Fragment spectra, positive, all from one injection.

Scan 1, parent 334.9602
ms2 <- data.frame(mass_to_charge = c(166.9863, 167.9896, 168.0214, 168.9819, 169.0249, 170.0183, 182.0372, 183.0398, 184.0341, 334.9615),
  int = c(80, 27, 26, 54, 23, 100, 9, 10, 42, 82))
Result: Reads as inorganic or metal-containing ion. This scan alone may not settle the call. RT 814 s.

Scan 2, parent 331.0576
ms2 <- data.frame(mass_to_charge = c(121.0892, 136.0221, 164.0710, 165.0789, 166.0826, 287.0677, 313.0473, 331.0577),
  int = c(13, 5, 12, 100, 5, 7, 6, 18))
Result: Ion formula probably C16H15N2O2S2+. RT 822 s.

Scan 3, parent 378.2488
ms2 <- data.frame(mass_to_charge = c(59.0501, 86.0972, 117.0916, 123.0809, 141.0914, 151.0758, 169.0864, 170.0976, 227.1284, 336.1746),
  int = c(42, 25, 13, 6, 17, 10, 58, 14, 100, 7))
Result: Ion formula probably C18H36NO7+. RT 825 s.

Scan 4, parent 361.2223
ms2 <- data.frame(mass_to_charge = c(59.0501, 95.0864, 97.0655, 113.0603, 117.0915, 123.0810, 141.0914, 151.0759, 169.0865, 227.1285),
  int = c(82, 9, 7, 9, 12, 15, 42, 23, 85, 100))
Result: Ion formula probably C18H33O7+. RT 828 s.

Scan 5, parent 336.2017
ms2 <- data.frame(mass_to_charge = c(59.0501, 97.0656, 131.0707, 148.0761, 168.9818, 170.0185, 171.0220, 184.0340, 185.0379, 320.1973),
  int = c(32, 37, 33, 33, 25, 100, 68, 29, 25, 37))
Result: Ion formula probably C15H30NO7+. This scan alone may not settle the call. RT 841 s.

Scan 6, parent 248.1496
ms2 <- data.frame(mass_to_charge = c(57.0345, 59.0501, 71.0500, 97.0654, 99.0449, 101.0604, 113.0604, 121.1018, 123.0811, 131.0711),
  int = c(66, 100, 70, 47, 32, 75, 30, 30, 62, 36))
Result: Ion C11H22NO5+, likely [M+NH4]+ of C11H18O5; structure open. RT 851 s.

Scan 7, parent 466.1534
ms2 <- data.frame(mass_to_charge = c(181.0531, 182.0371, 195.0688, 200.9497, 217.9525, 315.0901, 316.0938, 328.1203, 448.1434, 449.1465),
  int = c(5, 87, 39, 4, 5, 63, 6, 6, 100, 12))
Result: Losses from the precursor: H2O to 448.1434. Ion C25H25ClN3O4+, likely [M+H]+ of C25H24ClN3O4; structure open. Likely class: Benzene and substituted derivatives. RT 861 s.

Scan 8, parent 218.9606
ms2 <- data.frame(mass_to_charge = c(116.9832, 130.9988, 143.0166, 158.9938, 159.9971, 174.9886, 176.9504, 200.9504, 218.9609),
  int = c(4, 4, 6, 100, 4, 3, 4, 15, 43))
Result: Losses from the precursor: H2O to 200.9504. Ion formula probably C7H7O2S3+. RT 865 s.
Structure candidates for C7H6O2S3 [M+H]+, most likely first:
- CC(=O)c1sc(=S)sc1C(C)=O (in silico) 0.12
- none of these 0.88

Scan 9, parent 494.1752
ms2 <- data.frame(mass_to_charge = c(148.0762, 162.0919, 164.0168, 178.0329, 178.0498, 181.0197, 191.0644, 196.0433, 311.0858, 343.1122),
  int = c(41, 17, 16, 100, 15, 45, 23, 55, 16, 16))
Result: Assigned ions: 196.0433 C9H10NO2S+, 178.0329 C9H8NOS+. Ion C26H28N3O5S+, likely [M+H]+ of C26H27N3O5S; structure open. RT 866 s.

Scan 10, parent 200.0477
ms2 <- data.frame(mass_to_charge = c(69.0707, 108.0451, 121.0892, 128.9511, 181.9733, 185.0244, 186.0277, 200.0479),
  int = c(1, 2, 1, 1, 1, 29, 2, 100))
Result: Fragments with one fitting formula: 108.0451 C6H6NO+. Formula candidates: C9H11ClNO2+ 0.70; C8H11NO3P+ 0.28. The first would be C9H10ClNO2 as [M+H]+. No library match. RT 869 s.

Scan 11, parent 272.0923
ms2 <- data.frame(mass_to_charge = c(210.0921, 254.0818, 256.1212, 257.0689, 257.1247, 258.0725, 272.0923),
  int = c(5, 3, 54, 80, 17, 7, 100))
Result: Main product ions: 254.0818 C15H12NO3+, 210.0921 C14H12NO+. Ion formula probably C15H14NO4+. RT 870 s.

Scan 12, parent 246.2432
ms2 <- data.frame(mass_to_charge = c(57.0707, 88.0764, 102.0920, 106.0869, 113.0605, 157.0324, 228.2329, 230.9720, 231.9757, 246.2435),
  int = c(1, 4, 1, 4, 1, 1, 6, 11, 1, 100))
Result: Losses from the precursor: H2O to 228.2329. Composition C14H32NO2+; not identified further. RT 899 s.

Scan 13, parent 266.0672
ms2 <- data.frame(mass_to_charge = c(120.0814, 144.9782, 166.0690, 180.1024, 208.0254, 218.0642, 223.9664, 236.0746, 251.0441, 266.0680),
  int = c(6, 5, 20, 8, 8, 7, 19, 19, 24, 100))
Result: Losses from the precursor: CH4S to 218.0642. Fragments with one fitting formula: 120.0814 C8H10N+. Possible markers: 120.0814 (phenylalanine immonium). No confident formula. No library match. RT 933 s.

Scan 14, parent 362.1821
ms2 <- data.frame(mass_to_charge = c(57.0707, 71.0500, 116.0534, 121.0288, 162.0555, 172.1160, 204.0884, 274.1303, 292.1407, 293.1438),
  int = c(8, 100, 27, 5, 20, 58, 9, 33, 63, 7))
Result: Fragments with one fitting formula: 71.0500 C4H7O+, 57.0707 C4H9+. No confident formula. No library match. RT 954 s.

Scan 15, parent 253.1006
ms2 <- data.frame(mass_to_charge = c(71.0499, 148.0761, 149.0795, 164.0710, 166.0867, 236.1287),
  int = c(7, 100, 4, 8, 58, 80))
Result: Ion formula probably C12H17N2O2S+. This ion alone may not settle the call. RT 993 s.

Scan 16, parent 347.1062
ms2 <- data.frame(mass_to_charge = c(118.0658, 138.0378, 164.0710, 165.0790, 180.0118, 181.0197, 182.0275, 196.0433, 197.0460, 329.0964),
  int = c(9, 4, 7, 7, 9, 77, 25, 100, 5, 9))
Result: Ion C17H19N2O4S+, likely [M+H]+ of C17H18N2O4S; structure open. RT 995 s.

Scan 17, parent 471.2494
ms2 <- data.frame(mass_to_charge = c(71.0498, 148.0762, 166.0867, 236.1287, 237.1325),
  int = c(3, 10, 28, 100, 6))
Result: Fragments: 236.1287 C13H18NO3+, 166.0867 C9H12NO2+, 148.0762 C9H10NO+. Ion formula probably C26H35N2O6+. RT 995 s.

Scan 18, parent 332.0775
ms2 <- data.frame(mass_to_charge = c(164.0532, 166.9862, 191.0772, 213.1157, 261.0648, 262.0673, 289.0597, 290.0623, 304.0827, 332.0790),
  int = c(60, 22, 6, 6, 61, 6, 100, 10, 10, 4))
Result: Formula candidates: C11H19NNaO7S+ 0.16. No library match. RT 1007 s.

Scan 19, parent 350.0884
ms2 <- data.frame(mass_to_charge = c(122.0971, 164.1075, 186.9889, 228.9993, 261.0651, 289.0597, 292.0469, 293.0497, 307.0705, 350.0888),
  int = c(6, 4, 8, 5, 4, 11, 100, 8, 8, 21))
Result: Main product ions: 292.0469 C14H14NO2S2+, 228.9993 C9H9O3S2+, 186.9889 C7H7O2S2+, 122.0971 C8H12N+. Ion formula probably C17H20NO3S2+. RT 1053 s.

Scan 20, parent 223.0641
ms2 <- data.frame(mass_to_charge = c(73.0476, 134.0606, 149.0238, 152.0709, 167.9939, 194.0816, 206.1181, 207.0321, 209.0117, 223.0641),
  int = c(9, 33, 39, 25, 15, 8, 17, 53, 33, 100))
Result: No confident formula. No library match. RT 1057 s.

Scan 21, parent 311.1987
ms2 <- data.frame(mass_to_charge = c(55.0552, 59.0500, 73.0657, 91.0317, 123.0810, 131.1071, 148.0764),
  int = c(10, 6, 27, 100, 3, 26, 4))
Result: Fragments with one fitting formula: 73.0657 C4H9O+, 59.0500 C3H7O+, 55.0552 C4H7+. Formula candidates: C14H32O5P+ 0.45. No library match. RT 1079 s.

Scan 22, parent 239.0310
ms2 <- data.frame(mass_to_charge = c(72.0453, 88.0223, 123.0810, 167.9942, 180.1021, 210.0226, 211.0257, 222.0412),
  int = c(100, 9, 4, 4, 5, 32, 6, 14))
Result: Ion C10H11N2OS2+, likely [M+H]+ of C10H10N2OS2; structure open. RT 1081 s.
Structure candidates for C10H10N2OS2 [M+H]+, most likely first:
- S-(1,3-benzothiazol-2-yl) N,N-dimethylcarbamothioate, CN(C)C(=O)Sc1nc2ccccc2s1 0.37
- none of these 0.63

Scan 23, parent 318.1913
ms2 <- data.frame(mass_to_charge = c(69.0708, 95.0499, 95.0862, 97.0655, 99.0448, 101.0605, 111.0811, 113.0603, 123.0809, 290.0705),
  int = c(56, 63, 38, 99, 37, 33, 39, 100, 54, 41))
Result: Fragment formulas: 123.0809 C8H11O+, 113.0603 C6H9O2+, 111.0811 C7H11O+, 97.0655 C6H9O+, 95.0499 C6H7O+, 69.0708 C5H9+. Ion C15H28NO6+, likely [M+NH4]+ of C15H24O6; structure open. RT 1084 s.

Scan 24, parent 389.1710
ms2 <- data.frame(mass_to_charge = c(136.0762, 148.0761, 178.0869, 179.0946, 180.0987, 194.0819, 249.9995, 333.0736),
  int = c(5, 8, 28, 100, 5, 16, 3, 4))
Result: Formula candidates: C20H25N2O6+ 0.78. The first would be C20H24N2O6 as [M+H]+. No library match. RT 1089 s.

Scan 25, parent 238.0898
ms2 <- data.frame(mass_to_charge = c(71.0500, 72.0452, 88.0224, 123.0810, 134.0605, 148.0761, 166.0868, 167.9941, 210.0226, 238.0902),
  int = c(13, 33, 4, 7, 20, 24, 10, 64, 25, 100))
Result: Fragments with one fitting formula: 72.0452 C3H6NO+, 71.0500 C4H7O+. No confident formula. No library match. RT 1092 s.

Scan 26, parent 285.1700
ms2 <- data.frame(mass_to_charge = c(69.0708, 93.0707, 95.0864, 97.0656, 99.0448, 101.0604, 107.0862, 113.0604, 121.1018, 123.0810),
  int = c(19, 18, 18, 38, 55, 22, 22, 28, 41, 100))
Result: Fragments: 123.0810 C8H11O+, 121.1018 C9H13+, 99.0448 C5H7O2+. Ion C15H25O5+, likely [M+H]+ of C15H24O5; structure open. RT 1096 s.

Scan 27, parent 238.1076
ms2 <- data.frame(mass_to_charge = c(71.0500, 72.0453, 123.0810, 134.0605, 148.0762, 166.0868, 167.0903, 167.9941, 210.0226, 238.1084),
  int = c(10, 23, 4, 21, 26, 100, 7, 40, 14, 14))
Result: Ion C12H16NO4+, likely [M+H]+ of C12H15NO4; structure open. RT 1101 s.

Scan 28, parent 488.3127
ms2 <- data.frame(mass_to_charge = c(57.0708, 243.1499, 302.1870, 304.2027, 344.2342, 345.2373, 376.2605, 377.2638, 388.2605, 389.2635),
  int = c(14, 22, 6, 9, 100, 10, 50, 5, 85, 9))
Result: Ion formula probably C27H42N3O5+. RT 1106 s.

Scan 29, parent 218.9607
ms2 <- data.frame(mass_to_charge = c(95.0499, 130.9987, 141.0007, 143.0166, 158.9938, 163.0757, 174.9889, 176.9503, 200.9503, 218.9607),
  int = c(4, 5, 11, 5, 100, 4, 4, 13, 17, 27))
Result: Losses from the precursor: H2O to 200.9503, C2H2O to 176.9503. Fragments: 200.9503 C7H5OS3+, 176.9503 C5H5OS3+, 158.9938 C6H7OS2+, 143.0166 C6H7O2S+, 141.0007 C6H5O2S+, 130.9987 C5H7S2+. Ion formula probably C7H7O2S3+. RT 1136 s.
Structure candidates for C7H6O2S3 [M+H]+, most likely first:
- CC(=O)c1sc(=S)sc1C(C)=O (in silico) 0.12
- none of these 0.88

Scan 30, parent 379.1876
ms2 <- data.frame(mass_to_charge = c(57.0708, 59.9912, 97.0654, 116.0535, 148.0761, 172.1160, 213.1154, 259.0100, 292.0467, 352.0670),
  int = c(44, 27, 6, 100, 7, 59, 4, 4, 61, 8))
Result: Fragments with one fitting formula: 97.0654 C6H9O+, 57.0708 C4H9+. No confident formula. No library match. RT 1148 s.

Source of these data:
Method: hydroxyl derivatization
Run type: blank
Dataset: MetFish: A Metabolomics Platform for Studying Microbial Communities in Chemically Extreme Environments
